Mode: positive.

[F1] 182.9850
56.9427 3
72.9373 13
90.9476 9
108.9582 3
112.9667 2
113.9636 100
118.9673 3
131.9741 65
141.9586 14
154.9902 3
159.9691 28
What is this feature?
Reads as inorganic or metal-containing ion. RT 3.7 min.

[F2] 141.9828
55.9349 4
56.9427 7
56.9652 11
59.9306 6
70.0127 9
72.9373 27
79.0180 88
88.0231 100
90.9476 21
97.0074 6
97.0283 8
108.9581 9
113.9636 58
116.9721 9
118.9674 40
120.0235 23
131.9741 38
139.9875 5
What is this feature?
Low-mass fragments fit 79.0180 C5H3O+. RT 3.8 min.

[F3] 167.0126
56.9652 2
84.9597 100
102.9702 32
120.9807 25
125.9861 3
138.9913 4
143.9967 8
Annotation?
Reads as inorganic or metal-containing ion. RT 3.8 min.

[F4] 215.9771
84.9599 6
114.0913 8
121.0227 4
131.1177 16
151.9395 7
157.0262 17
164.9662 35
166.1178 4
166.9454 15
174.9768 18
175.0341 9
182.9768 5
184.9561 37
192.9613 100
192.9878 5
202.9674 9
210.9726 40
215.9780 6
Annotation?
Reads as inorganic or metal-containing ion. RT 3.8 min.

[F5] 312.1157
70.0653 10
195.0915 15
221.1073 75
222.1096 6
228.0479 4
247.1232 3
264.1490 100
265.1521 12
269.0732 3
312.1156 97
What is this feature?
[M+H]+ of C17H17N3OS, probably 6-piperazin-1-ylbenzo[b][1,4]benzothiazepine 11-oxide, O=S1c2ccccc2N=C(N2CCNCC2)c2ccccc21. RT 3.8 min.
Ranked candidates for C17H17N3OS [M+H]+: 6-piperazin-1-ylbenzo[b][1,4]benzothiazepine 11-oxide, O=S1c2ccccc2N=C(N2CCNCC2)c2ccccc21 (77%) | none of these (23%)
Peak assignments: m/z 70.0653 C4H8N+ | m/z 195.0915 C13H11N2+ (C4H7NOS lost) | m/z 221.1073 C15H13N2+ (C2H5NOS lost) | m/z 264.1490 C17H18N3+ (OS lost) | m/z 312.1156 precursor

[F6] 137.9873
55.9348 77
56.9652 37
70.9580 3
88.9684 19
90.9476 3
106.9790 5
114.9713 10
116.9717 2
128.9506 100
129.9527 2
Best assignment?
Reads as inorganic or metal-containing ion. RT 3.8 min.

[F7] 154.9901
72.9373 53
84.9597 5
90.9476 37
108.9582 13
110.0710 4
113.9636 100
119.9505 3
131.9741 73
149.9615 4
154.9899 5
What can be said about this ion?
Reads as inorganic or metal-containing ion. RT 3.9 min.

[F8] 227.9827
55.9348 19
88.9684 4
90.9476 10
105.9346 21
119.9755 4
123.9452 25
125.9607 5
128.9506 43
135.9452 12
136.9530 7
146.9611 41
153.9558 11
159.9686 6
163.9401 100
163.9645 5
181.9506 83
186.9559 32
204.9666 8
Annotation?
Reads as inorganic or metal-containing ion. RT 3.9 min.

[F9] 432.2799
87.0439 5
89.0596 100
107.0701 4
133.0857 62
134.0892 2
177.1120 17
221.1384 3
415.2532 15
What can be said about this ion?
[M+NH4]+ of C18H38O10, probably Nonaethylene glycol, OCCOCCOCCOCCOCCOCCOCCOCCOCCO. RT 3.9 min.
Ranked candidates for C18H38O10 [M+NH4]+: Nonaethylene glycol, OCCOCCOCCOCCOCCOCCOCCOCCOCCO (78%) | none of these (22%)
Peak assignments: m/z 87.0439 C4H7O2+ | m/z 89.0596 C4H9O2+ (*CCOCCO) | m/z 107.0701 C4H11O3+ (*OCCOCCO) | m/z 133.0857 C6H13O3+ (*CCOCCOCCO) | m/z 177.1120 C8H17O4+ (*CCOCCOCCOCCO) | m/z 415.2532 C18H39O10+ (NH3 lost)

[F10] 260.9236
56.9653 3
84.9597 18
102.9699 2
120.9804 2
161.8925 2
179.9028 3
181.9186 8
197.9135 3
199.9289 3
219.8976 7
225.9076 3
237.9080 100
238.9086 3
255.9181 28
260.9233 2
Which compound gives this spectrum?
Reads as inorganic or metal-containing ion. RT 3.9 min.

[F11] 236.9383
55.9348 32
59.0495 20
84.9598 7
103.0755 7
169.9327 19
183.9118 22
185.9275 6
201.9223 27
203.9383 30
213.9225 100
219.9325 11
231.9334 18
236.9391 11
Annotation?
Reads as inorganic or metal-containing ion. RT 3.9 min.

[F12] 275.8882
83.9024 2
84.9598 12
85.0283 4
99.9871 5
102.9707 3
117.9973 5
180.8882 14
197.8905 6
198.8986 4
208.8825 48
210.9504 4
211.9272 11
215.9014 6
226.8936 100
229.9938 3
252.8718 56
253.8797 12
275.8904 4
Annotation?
Reads as inorganic or metal-containing ion. RT 3.9 min.

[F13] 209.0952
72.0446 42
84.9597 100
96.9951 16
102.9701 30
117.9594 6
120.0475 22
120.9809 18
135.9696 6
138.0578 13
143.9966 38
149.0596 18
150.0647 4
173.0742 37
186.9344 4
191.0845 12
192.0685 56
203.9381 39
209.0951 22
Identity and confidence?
Losses from the precursor: NH3 to 192.0685, H2O to 191.0845, 2 H2O to 173.0742. Low-mass fragments fit 72.0446 C3H6NO+. RT 3.9 min.

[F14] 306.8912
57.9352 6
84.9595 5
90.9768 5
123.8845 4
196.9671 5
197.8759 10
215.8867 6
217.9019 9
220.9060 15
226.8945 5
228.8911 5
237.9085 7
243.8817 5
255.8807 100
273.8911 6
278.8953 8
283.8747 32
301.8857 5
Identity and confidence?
Reads as inorganic or metal-containing ion. RT 3.9 min.

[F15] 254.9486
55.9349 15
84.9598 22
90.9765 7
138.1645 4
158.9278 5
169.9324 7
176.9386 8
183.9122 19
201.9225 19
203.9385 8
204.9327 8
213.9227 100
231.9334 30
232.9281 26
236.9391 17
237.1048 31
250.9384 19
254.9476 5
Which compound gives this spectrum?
Reads as inorganic or metal-containing ion. RT 3.9 min.

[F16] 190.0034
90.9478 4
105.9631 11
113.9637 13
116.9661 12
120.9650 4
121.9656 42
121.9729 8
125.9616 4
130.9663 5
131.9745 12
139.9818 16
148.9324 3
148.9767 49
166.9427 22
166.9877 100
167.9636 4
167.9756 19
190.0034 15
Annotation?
Reads as inorganic or metal-containing ion. RT 4.0 min.

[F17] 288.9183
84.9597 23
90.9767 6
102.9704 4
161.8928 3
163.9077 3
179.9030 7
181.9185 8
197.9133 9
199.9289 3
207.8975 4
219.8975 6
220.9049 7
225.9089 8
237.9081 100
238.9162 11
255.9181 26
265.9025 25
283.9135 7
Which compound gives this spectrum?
Reads as inorganic or metal-containing ion. RT 4.0 min.

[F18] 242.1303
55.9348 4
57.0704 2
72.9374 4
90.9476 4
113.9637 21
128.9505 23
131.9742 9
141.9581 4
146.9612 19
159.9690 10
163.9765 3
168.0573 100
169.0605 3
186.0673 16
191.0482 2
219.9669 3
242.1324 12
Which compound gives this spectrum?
Tentatively threo-Dihydrobupropion, CC(NC(C)(C)C)C(O)c1cccc(Cl)c1 (C13H20ClNO, [M+H]+). RT 4.0 min.
Ranked candidates for C13H20ClNO [M+H]+: threo-Dihydrobupropion, CC(NC(C)(C)C)C(O)c1cccc(Cl)c1 (68%) | none of these (32%)
Peak assignments: m/z 168.0573 C9H11ClN+ (C4H10O lost) | m/z 186.0673 C9H13ClNO+ (C4H8 lost) | m/z 242.1324 precursor

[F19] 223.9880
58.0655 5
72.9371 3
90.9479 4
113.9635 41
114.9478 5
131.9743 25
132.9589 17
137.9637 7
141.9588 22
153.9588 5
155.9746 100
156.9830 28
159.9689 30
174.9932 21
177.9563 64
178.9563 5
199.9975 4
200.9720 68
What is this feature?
Reads as inorganic or metal-containing ion. RT 4.1 min.

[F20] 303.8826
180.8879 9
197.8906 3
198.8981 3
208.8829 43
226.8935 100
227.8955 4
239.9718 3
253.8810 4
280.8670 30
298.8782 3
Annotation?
Reads as inorganic or metal-containing ion. RT 4.1 min.

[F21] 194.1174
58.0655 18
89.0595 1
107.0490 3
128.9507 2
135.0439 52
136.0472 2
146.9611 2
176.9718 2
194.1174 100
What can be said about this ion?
Ion C11H16NO2+, likely [M]+ of C11H16NO2; structure open. RT 4.2 min.
Ranked candidates for C11H16NO2 [M]+: (4-carboxyphenyl)methyl-trimethylazanium, C[N+](C)(C)Cc1ccc(C(=O)O)cc1 (55%) | (3-carboxyphenyl)methyl-trimethylazanium, C[N+](C)(C)Cc1cccc(C(=O)O)c1 (6%) | none of these (39%)
Peak assignments: m/z 58.0655 C3H8N+ (C8H8O2 lost) | m/z 107.0490 C7H7O+ (C4H9NO lost) | m/z 135.0439 C8H7O2+ (C3H9N lost) | m/z 194.1174 precursor

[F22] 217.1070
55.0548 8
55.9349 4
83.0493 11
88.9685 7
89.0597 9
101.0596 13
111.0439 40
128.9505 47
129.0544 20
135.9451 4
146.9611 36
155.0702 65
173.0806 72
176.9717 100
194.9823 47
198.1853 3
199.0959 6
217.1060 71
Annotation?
Best ion formula, uncertain: C10H17O5+. A better scan would help confirm this. RT 4.2 min.

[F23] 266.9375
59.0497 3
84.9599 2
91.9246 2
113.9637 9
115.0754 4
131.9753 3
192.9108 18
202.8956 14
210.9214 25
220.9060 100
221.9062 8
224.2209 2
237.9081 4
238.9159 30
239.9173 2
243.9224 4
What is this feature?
Reads as inorganic or metal-containing ion. RT 4.2 min.

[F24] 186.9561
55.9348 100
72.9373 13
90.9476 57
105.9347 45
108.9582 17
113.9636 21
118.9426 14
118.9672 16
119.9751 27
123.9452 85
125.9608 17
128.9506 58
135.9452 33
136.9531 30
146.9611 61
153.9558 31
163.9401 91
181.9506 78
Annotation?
Reads as inorganic or metal-containing ion. RT 4.2 min.

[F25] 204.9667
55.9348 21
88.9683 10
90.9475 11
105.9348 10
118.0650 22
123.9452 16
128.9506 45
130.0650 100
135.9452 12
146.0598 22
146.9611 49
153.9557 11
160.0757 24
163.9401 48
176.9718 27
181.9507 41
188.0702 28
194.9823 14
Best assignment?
Reads as inorganic or metal-containing ion. RT 4.2 min.

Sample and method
Species: Homo sapiens
Acquired on: Q Exactive
Method: Luna 1.6 um C18 PS
Extract: 80% ethanol
Dose: dilution factor 1
Material: serum (NIST SRM 1950)
Project: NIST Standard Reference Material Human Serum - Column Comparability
